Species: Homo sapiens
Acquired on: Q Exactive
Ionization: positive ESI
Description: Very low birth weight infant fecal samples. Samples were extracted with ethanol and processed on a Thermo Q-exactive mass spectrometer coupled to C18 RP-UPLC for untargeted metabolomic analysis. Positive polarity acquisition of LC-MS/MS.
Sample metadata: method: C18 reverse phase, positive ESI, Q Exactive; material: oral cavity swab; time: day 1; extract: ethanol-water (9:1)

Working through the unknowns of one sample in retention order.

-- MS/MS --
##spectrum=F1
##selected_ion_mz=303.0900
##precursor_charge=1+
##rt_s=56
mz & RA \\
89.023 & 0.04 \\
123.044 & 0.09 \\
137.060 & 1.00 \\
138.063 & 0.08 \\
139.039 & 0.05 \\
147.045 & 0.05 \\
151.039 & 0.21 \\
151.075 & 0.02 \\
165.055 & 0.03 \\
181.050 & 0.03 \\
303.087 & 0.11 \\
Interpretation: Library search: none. Candidate ion formulas, none certain: C13H19O6S+ (score 0.37, explains 87%).

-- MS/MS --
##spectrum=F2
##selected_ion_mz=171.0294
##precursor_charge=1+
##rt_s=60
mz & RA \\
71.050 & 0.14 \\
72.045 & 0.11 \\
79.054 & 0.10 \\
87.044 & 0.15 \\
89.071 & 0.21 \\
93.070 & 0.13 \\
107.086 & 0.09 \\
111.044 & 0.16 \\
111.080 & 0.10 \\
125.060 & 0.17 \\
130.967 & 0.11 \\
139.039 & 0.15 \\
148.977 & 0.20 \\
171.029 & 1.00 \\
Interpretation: Tentative composition C7H7O5+. A better scan would help confirm this.

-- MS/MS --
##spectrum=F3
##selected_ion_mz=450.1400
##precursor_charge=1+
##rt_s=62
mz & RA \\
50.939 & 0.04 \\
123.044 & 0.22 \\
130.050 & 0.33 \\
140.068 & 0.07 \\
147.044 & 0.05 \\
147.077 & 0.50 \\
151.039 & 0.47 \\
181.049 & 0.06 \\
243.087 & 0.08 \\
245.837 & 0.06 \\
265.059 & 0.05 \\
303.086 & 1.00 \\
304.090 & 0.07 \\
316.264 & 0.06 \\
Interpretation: Tentative composition C21H24NO10+.
Peaks:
303.086 = C16H15O6+ (C5H9NO4 lost)
243.087 = C11H15O6+
181.049 = C9H9O4+
151.039 = C8H7O3+
147.044 = C9H7O2+
130.050 = C5H8NO3+
123.044 = C7H7O2+
Possible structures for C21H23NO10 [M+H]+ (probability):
O=C(O)CCC(NCc1c(O)cc(O)c2c1OC(c1ccc(O)c(O)c1)C(O)C2)C(=O)O (in silico): 14%
something else: 86%

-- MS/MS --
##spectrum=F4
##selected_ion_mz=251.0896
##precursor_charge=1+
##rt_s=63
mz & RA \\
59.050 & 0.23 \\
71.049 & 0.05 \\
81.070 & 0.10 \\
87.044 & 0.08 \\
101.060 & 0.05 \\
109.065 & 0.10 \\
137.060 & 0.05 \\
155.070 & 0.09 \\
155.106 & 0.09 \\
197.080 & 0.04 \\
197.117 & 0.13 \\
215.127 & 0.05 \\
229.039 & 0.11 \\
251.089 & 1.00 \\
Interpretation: Tentative composition C11H16NaO5+.
Peaks:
251.089 = precursor
197.080 = C10H13O4+ (CH3NaO lost)
155.106 = C9H15O2+ (C2HNaO3 lost)
155.070 = C8H11O3+ (C3H5NaO2 lost)
137.060 = C8H9O2+ (C3H7NaO3 lost)
109.065 = C7H9O+ (C4H7NaO4 lost)
101.060 = C5H9O2+ (C6H7NaO3 lost)
87.044 = C4H7O2+ (C7H9NaO3 lost)
81.070 = C6H9+ (C5H7NaO5 lost)
71.049 = C4H7O+ (C7H9NaO4 lost)
59.050 = C3H7O+ (C8H9NaO4 lost)

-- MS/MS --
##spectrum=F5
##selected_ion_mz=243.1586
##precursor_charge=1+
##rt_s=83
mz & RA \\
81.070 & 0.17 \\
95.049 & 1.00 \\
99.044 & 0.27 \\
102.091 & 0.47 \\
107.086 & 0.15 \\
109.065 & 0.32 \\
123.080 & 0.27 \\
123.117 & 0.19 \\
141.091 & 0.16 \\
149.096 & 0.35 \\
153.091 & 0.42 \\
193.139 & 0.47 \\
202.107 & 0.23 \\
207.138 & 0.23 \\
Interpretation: Ion C13H23O4+, likely [M+H]+ of C13H22O4; structure open.
Peaks:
207.138 = C13H19O2+ (2 H2O lost)
153.091 = C9H13O2+ (C4H10O2 lost)
149.096 = C10H13O+ (C3H10O3 lost)
141.091 = C8H13O2+ (C5H10O2 lost)
123.117 = C9H15+ (C4H8O4 lost)
109.065 = C7H9O+ (C6H14O3 lost)
107.086 = C8H11+ (C5H12O4 lost)
99.044 = C5H7O2+ (C8H16O2 lost)
95.049 = C6H7O+ (C7H16O3 lost)
81.070 = C6H9+ (C7H14O4 lost)

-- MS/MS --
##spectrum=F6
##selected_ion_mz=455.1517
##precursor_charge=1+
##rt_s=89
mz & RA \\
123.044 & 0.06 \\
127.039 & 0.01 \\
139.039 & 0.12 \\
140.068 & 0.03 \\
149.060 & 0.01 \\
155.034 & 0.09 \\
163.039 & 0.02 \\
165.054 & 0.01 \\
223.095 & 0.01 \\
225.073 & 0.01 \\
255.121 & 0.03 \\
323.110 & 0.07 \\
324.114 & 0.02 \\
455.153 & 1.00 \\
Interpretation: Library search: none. Formula: undetermined. Precursor loses C5H8O4 to 323.110.

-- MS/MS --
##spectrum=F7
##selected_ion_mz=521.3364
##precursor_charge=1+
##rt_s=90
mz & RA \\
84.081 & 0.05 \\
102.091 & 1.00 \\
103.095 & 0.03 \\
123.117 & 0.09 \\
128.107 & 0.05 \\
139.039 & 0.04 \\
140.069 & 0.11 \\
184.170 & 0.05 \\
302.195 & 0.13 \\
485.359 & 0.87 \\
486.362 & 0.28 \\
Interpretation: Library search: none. Formula: undetermined. Precursor loses HCl to 485.359. Small ions: 123.117 C9H15+.

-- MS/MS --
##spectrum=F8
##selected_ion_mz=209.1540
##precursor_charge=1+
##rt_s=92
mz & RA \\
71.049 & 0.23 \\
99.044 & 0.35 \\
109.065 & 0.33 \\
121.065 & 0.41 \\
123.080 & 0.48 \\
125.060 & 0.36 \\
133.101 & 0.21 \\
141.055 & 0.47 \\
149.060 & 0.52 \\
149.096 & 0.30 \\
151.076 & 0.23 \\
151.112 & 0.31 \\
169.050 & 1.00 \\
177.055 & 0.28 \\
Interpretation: Ion C13H21O2+, likely [M+H]+ of C13H20O2; structure open.
Peaks:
151.112 = C10H15O+ (C3H6O lost)
151.076 = C9H11O2+ (C4H10 lost)
149.096 = C10H13O+ (C3H8O lost)
133.101 = C10H13+ (C3H8O2 lost)
125.060 = C7H9O2+ (C6H12 lost)
121.065 = C8H9O+ (C5H12O lost)
109.065 = C7H9O+ (C6H12O lost)
99.044 = C5H7O2+ (C8H14 lost)
71.049 = C4H7O+ (C9H14O lost)

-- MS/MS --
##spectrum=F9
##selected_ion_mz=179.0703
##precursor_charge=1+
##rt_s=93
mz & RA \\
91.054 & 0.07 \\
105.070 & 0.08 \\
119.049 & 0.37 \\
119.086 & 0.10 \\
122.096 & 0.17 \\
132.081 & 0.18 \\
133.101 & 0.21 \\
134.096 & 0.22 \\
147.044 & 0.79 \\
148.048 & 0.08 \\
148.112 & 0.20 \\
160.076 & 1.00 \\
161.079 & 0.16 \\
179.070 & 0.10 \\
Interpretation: Ion formula C10H11O3+; adduct and structure open.

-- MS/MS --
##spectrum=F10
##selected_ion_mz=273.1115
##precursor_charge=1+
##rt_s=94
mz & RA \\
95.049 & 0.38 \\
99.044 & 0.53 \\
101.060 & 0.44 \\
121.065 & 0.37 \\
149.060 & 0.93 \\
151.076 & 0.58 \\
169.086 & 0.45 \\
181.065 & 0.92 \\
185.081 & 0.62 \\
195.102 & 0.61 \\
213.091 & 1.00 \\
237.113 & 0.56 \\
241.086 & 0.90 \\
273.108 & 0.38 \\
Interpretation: Ion C16H17O4+, likely [M+H]+ of C16H16O4; structure open.
Peaks:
241.086 = C15H13O3+ (CH4O lost)
213.091 = C14H13O2+ (C2H4O2 lost)
185.081 = C9H13O4+ (C7H4 lost)
181.065 = C13H9O+ (C3H8O3 lost)
169.086 = C9H13O3+ (C7H4O lost)
151.076 = C9H11O2+ (C7H6O2 lost)
149.060 = C9H9O2+ (C7H8O2 lost)
121.065 = C8H9O+ (C8H8O3 lost)
101.060 = C5H9O2+ (C11H8O2 lost)
99.044 = C5H7O2+ (C11H10O2 lost)
95.049 = C6H7O+ (C10H10O3 lost)
Possible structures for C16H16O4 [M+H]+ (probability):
3,3'-dimethoxystilbene-4,4'-diol, COc1cc(C=Cc2ccc(O)c(OC)c2)ccc1O: 18%
COc1ccc(C=Cc2ccc(OC)c(O)c2)cc1O: 6%
something else: 76%

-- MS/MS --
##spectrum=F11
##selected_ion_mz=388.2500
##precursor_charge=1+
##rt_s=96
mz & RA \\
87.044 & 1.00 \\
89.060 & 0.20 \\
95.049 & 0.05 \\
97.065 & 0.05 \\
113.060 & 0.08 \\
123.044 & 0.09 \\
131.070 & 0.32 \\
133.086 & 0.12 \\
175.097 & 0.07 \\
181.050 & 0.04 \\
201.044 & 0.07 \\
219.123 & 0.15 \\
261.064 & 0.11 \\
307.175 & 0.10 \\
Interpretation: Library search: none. Candidate ion formulas, none certain: C20H38NO4S+ (score 0.13, explains 75%). Small ions: 89.060 C4H9O2+, 87.044 C4H7O2+. Possible markers: 89.060 (polyethylene glycol unit).

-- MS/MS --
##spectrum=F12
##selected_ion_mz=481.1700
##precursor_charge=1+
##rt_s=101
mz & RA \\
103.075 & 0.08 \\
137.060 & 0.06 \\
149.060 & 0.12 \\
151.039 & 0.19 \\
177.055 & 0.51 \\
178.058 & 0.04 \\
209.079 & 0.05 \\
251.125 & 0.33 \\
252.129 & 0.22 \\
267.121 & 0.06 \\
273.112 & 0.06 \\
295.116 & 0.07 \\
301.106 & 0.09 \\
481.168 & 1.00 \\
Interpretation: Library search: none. Formula: undetermined. Precursor loses C6H12O6 to 301.106.

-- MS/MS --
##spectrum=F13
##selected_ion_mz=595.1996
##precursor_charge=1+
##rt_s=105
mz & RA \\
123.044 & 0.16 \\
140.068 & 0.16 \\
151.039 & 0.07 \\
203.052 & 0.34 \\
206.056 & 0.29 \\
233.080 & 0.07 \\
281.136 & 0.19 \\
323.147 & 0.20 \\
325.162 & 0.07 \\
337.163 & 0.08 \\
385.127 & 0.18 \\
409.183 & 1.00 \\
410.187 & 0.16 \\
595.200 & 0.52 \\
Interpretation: Ion C26H36NaO14+, likely [M+Na]+ of C26H36O14; structure open. This ion alone may not settle the call.
Peaks:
595.200 = precursor
409.183 = C19H30NaO8+ (C7H6O6 lost)
385.127 = C19H22NaO7+
325.162 = C15H26NaO6+
281.136 = C13H22NaO5+
206.056 = C9H11NaO4+•
203.052 = C6H12NaO6+
151.039 = C8H7O3+
123.044 = C7H7O2+

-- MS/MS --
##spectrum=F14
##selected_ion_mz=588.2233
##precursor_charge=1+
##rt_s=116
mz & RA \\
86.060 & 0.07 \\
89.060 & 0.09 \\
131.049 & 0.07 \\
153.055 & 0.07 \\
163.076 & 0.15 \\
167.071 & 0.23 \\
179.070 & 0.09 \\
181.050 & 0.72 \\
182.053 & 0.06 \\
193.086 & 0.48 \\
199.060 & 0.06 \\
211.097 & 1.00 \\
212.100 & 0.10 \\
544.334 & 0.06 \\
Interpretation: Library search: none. Formula: undetermined. Small ions: 89.060 C4H9O2+, 86.060 C4H8NO+.

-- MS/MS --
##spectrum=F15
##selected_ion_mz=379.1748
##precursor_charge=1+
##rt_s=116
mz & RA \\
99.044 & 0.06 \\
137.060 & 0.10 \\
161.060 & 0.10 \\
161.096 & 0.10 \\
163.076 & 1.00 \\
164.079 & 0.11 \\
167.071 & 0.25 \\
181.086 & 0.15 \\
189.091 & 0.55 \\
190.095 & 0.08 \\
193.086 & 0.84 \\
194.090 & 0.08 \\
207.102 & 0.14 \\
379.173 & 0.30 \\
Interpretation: Tentative composition C20H27O7+. This ion alone may not settle the call.
Peaks:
379.173 = precursor
207.102 = C12H15O3+ (C8H12O4 lost)
193.086 = C11H13O3+ (C9H14O4 lost)
189.091 = C12H13O2+ (C8H14O5 lost)
181.086 = C10H13O3+ (C10H14O4 lost)
167.071 = C9H11O3+
163.076 = C10H11O2+
161.096 = C11H13O+
161.060 = C10H9O2+
137.060 = C8H9O2+
99.044 = C5H7O2+

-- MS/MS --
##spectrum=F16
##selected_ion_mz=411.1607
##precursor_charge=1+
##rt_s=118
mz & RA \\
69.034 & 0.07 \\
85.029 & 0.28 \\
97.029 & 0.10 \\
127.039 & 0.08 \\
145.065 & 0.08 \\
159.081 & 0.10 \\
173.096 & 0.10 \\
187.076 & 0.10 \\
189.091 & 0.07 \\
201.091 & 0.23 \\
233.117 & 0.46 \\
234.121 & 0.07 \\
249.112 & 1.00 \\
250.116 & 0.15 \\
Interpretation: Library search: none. Candidate ion formulas, none certain: C15H27N2O11+ (score 0.25, explains 100%). Small ions: 85.029 C4H5O2+.

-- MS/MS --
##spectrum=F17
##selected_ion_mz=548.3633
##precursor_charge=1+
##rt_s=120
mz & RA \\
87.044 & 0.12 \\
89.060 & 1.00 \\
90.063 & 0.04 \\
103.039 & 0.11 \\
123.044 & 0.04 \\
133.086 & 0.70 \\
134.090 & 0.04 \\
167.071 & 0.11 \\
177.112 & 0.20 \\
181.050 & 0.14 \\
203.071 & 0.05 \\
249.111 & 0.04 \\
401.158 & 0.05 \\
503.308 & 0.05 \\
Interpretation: Ion C24H54NO12+, likely [M+NH4]+ of C24H50O12; structure open. Likely class: Organooxygen compounds.
Peaks:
503.308 = C22H47O12+ (C2H7N lost)
203.071 = C12H11O3+
181.050 = C9H9O4+
177.112 = C8H17O4+
167.071 = C9H11O3+
133.086 = C6H13O3+
103.039 = C4H7O3+
89.060 = C4H9O2+
87.044 = C4H7O2+

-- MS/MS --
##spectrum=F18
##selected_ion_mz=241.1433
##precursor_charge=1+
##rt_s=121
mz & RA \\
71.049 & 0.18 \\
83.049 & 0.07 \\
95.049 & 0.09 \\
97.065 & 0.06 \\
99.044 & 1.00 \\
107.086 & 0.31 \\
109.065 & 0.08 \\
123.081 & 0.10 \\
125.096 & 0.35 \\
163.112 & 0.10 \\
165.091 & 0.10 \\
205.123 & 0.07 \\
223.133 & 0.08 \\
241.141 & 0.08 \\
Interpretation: Ion C13H21O4+, likely [M+H]+ of C13H20O4; structure open.
Peaks:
241.141 = precursor
223.133 = C13H19O3+ (H2O lost)
205.123 = C13H17O2+ (2 H2O lost)
165.091 = C10H13O2+ (C3H8O2 lost)
163.112 = C11H15O+ (C2H6O3 lost)
109.065 = C7H9O+ (C6H12O3 lost)
107.086 = C8H11+ (C5H10O4 lost)
99.044 = C5H7O2+ (C8H14O2 lost)
97.065 = C6H9O+ (C7H12O3 lost)
95.049 = C6H7O+ (C7H14O3 lost)
83.049 = C5H7O+ (C8H14O3 lost)
71.049 = C4H7O+ (C9H14O3 lost)
Possible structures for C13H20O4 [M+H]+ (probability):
6,6-dimethylundecane-2,5,7,10-tetrone, CC(=O)CCC(=O)C(C)(C)C(=O)CCC(C)=O (in silico): 13%
tridecane-2,5,9,12-tetrone, CC(=O)CCC(=O)CCCC(=O)CCC(C)=O: 8%
CC12CCC3(OO1)C(C)(C)CCC(=O)C3(C)O2: 3%
something else: 76%

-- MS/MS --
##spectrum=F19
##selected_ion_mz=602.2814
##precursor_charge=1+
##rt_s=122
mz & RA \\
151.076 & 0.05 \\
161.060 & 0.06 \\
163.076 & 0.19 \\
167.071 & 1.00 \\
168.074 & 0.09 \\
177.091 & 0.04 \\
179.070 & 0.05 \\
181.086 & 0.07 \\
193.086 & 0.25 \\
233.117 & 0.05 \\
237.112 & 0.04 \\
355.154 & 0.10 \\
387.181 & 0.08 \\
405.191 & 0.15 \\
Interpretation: Tentatively COc1cc(CC(CO)C(COC2OC(CO)C(O)C(O)C2O)Cc2cc(OC)c(O)c(OC)c2)cc(OC)c1O or a related isomer (C28H40O13, [M+NH4]+). Likely class: Lignan glycosides.
Peaks:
405.191 = C22H29O7+ (C6H15NO6 lost)
237.112 = C13H17O4+
233.117 = C14H17O3+
193.086 = C11H13O3+
181.086 = C10H13O3+
179.070 = C10H11O3+
177.091 = C11H13O2+
167.071 = C9H11O3+
163.076 = C10H11O2+
161.060 = C10H9O2+
151.076 = C9H11O2+
Possible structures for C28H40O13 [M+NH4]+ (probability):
COc1cc(CC(CO)C(COC2OC(CO)C(O)C(O)C2O)Cc2cc(OC)c(O)c(OC)c2)cc(OC)c1O: 23%
COCC(Cc1cc(OC)c(O)c(OC)c1)C(COC1OC(CO)C(O)C(O)C1O)Cc1cc(O)c(O)c(OC)c1: 4%
COc1cc(CC(CO)C(CO)Cc2cc(OC)c(OC3OC(CO)C(O)C(O)C3O)c(OC)c2)cc(OC)c1O: 3%
something else: 70%

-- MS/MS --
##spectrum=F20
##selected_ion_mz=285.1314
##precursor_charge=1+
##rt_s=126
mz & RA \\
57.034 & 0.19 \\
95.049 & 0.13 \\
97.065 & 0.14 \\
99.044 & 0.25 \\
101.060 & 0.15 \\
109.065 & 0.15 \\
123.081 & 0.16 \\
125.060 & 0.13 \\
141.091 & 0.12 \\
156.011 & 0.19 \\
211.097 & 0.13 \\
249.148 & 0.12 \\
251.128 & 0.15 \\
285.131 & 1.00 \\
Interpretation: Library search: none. Formula: undetermined. Small ions: 57.034 C3H5O+.

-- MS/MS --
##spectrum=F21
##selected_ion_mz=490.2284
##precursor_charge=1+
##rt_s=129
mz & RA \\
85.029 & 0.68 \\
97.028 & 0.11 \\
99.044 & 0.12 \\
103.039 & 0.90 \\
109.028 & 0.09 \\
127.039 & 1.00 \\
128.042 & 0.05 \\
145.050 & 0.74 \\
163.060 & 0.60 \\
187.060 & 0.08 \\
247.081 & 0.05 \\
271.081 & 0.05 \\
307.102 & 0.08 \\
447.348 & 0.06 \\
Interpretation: Tentatively CC(CCc1ccc(O)cc1)OC1OC(COC(=O)CC(C)(O)CC(=O)O)C(O)C(O)C1O or a related isomer (C22H32O11, [M+NH4]+).
Peaks:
307.102 = C12H19O9+ (C10H17NO2 lost)
271.081 = C12H15O7+
247.081 = C10H15O7+
187.060 = C8H11O5+
163.060 = C6H11O5+
145.050 = C6H9O4+
127.039 = C6H7O3+
109.028 = C6H5O2+
103.039 = C4H7O3+
99.044 = C5H7O2+
97.028 = C5H5O2+
85.029 = C4H5O2+
Possible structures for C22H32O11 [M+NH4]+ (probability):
CC(CCc1ccc(O)cc1)OC1OC(COC(=O)CC(C)(O)CC(=O)O)C(O)C(O)C1O: 24%
something else: 76%

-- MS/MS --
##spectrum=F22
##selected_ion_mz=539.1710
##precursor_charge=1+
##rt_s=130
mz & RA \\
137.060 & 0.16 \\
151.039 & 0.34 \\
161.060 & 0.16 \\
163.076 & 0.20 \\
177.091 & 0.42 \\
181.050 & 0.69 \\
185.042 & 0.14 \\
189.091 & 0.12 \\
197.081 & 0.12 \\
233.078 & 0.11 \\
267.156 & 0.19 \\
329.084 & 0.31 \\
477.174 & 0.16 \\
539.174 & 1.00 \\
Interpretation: Tentatively COc1cc(C=CCO)cc(OC)c1OC1OC(COC(=O)CC(C)(O)CC(=O)O)C(O)C(O)C1O or a related isomer (C23H32O13, [M+Na]+).
Peaks:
539.174 = precursor
477.174 = C22H30NaO10+ (CH2O3 lost)
329.084 = C12H18NaO9+
267.156 = C13H24NaO4+
233.078 = C11H14NaO4+
197.081 = C10H13O4+
189.091 = C12H13O2+
185.042 = C6H10NaO5+
181.050 = C9H9O4+
177.091 = C11H13O2+
163.076 = C10H11O2+
161.060 = C10H9O2+
151.039 = C8H7O3+
137.060 = C8H9O2+
Possible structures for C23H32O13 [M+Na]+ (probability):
COc1cc(C=CCO)cc(OC)c1OC1OC(COC(=O)CC(C)(O)CC(=O)O)C(O)C(O)C1O: 41%
COC(=O)CCc1ccc(OC)cc1OC1OC(COC(=O)CC(C)(O)CC(=O)O)C(O)C(O)C1O: 10%
something else: 49%

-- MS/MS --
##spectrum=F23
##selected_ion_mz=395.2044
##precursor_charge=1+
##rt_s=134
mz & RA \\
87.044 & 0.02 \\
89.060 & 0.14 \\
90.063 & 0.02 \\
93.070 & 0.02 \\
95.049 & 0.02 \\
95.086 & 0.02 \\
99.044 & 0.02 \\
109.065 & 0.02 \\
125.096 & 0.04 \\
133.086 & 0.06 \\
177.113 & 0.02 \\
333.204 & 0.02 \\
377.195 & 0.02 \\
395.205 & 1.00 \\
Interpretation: Tentative composition C19H32NaO7+. This ion alone may not settle the call.
Peaks:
395.205 = precursor
377.195 = C19H30NaO6+ (H2O lost)
333.204 = C18H30NaO4+ (CH2O3 lost)
177.113 = C8H17O4+
133.086 = C6H13O3+
109.065 = C7H9O+
99.044 = C5H7O2+
95.086 = C7H11+
95.049 = C6H7O+
93.070 = C7H9+
89.060 = C4H9O2+
87.044 = C4H7O2+

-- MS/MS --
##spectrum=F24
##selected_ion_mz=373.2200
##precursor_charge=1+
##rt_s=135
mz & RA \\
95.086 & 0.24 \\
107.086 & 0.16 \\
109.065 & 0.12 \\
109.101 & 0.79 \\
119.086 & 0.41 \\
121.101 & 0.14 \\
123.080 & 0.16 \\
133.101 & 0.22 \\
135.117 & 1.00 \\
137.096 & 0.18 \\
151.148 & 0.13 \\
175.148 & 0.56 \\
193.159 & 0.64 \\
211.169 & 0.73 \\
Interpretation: Ion C19H33O7+, likely [M+H]+ of C19H32O7; structure open. Likely class: Fatty Acyls.
Peaks:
211.169 = C13H23O2+ (C6H10O5 lost)
193.159 = C13H21O+ (C6H12O6 lost)
175.148 = C13H19+ (C6H14O7 lost)
151.148 = C11H19+
137.096 = C9H13O+
135.117 = C10H15+
133.101 = C10H13+
121.101 = C9H13+
119.086 = C9H11+
109.101 = C8H13+
109.065 = C7H9O+
107.086 = C8H11+
95.086 = C7H11+
Possible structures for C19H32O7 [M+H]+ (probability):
CC1=CC(=O)CC(C)(C)C1CCC(C)OC1OC(CO)C(O)C(O)C1O: 12%
something else: 88%

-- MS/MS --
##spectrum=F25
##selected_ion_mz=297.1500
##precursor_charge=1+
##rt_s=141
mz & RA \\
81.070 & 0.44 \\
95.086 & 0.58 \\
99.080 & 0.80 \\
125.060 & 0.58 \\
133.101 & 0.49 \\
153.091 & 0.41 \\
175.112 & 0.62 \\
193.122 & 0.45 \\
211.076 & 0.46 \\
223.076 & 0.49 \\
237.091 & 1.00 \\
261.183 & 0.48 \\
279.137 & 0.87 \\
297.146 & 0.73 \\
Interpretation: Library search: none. Candidate ion formulas, none certain: C19H21O3+ (score 0.73, explains 95%). If C19H21O3+: assigned ions: 279.137 C19H19O2+, 237.091 C16H13O2+, 223.076 C15H11O2+, 211.076 C14H11O2+, 193.122 C12H17O2+, 175.112 C12H15O+, 153.091 C9H13O2+, 133.101 C10H13+, 125.060 C7H9O2+, 99.080 C6H11O+, 95.086 C7H11+, 81.070 C6H9+.

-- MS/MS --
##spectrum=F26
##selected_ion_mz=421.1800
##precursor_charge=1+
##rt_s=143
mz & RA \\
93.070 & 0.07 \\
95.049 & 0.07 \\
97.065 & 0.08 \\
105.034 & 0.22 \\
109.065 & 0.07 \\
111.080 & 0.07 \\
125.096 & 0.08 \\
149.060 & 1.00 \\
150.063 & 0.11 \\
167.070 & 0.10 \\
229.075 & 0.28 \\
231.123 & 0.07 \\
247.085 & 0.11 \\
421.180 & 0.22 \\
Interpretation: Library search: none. Candidate ion formulas, none certain: C17H29N2O10+ (score 0.19, explains 95%). Small ions: 93.070 C7H9+.

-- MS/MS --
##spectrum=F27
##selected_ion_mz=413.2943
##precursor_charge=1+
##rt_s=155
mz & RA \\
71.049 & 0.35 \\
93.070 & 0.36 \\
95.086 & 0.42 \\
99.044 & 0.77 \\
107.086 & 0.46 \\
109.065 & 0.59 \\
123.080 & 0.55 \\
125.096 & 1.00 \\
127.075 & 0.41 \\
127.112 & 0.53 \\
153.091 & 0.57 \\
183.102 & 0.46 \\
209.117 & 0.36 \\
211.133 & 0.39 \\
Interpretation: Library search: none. Formula: undetermined. Small ions: 107.086 C8H11+, 95.086 C7H11+, 93.070 C7H9+.

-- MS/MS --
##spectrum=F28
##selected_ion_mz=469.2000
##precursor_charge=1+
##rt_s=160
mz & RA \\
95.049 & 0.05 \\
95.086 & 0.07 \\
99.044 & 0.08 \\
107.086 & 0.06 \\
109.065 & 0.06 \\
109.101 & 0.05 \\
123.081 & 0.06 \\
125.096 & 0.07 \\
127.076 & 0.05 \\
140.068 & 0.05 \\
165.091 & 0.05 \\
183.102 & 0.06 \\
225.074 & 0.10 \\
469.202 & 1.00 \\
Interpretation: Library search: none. Formula: undetermined. Small ions: 109.101 C8H13+, 107.086 C8H11+, 95.086 C7H11+.

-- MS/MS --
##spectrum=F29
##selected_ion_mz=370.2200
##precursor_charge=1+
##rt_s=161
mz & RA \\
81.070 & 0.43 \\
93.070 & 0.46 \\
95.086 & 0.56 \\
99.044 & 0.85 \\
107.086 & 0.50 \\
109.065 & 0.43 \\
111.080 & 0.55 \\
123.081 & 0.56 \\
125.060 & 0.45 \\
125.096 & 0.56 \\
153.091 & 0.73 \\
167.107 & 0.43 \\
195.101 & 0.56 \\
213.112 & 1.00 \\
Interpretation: Tentative composition C19H32NO6+. A better scan would help confirm this.
Peaks:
213.112 = C11H17O4+ (C8H15NO2 lost)
195.101 = C11H15O3+ (C8H17NO3 lost)
167.107 = C10H15O2+
153.091 = C9H13O2+
125.060 = C7H9O2+
111.080 = C7H11O+
109.065 = C7H9O+
107.086 = C8H11+
99.044 = C5H7O2+
95.086 = C7H11+
93.070 = C7H9+
81.070 = C6H9+
